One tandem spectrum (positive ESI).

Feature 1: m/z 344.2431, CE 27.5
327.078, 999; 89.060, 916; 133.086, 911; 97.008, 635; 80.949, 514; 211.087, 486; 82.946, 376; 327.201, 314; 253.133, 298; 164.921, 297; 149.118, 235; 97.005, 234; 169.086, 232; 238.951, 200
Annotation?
Tentative composition C18H34NO5+. This spectrum alone may not be enough to confirm it. Much of the strong signal is not assigned to this ion. The spectrum may be mixed. Retention time: 83 s.

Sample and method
Sample origin: Homo sapiens
MS platform: Thermo Q Exactive Orbitrap
Study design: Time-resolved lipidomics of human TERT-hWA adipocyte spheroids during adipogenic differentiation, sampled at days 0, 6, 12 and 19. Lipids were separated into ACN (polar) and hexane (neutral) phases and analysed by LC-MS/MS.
Strain: TERT-hWA
Material: Adipocyte spheroids
Extract: hexane phase
Method: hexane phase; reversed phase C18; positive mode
Time: day 19
Treatment: adipogenic differentiation cocktail
Dataset: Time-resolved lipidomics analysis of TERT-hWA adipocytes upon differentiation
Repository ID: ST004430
